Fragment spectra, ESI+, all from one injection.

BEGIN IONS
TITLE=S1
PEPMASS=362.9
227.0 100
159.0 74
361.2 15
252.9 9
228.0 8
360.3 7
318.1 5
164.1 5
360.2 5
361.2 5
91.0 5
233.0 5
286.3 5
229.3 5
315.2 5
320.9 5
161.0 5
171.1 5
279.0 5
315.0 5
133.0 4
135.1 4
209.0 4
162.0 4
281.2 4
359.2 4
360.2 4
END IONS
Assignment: Reads as inorganic or metal-containing ion. (p = 0.80). Observed at 639 s.

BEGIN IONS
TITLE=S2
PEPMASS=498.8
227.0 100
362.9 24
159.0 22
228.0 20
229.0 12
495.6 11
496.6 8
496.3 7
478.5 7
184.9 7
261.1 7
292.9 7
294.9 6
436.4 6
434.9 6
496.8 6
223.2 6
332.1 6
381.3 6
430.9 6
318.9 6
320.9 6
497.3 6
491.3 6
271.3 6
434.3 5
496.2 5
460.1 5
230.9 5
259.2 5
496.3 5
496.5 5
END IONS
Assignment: Reads as inorganic or metal-containing ion. A better scan would help confirm this. (p = 0.78). Observed at 685 s.

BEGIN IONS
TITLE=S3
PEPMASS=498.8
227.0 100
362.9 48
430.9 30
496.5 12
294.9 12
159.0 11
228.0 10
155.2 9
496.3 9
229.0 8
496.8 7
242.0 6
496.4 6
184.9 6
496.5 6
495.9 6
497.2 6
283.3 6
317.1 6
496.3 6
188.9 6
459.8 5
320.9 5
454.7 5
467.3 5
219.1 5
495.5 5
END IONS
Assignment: Reads as inorganic or metal-containing ion. (p = 0.80). Observed at 686 s.

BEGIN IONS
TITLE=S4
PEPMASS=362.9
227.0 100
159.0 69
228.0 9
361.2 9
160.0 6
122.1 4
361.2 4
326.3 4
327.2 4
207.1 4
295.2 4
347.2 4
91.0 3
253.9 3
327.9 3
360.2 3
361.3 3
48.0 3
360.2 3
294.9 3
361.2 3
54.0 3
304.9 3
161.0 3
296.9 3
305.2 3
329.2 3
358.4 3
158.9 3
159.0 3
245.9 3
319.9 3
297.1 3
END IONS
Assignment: Reads as inorganic or metal-containing ion. (p = 0.80). Observed at 701 s.

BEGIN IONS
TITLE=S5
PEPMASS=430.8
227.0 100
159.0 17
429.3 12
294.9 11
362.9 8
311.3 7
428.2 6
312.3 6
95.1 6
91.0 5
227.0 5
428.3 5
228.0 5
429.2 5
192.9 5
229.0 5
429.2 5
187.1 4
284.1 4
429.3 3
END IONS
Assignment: Reads as inorganic or metal-containing ion. (p = 0.80). Observed at 701 s.

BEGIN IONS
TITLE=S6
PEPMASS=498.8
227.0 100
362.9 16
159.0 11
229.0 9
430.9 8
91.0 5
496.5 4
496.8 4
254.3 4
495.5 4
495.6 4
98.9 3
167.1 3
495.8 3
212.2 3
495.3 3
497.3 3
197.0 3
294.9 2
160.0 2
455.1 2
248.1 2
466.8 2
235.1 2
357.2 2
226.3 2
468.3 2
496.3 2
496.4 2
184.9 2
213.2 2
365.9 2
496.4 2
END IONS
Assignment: Reads as inorganic or metal-containing ion. A better scan would help confirm this. (p = 0.77). Observed at 717 s.

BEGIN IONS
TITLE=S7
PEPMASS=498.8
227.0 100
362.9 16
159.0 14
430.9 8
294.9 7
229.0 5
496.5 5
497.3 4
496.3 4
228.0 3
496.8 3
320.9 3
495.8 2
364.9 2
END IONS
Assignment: Reads as inorganic or metal-containing ion. (p = 0.80). Observed at 718 s.

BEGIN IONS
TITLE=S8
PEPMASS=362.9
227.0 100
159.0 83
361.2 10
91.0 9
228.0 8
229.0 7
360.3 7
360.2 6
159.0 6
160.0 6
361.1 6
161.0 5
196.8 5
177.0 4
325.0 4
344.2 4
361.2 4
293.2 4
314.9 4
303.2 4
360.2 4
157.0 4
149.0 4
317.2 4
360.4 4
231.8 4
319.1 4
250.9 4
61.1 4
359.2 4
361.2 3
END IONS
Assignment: Reads as inorganic or metal-containing ion. (p = 0.80). Observed at 734 s.

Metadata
Source: Cyanobacteria
MS platform: maXis
Preparation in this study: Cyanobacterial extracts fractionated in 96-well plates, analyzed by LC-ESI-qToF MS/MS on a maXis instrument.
Run details: method: LC-ESI-qToF MS/MS, maXis
Data set: Cyanobacteria
MassIVE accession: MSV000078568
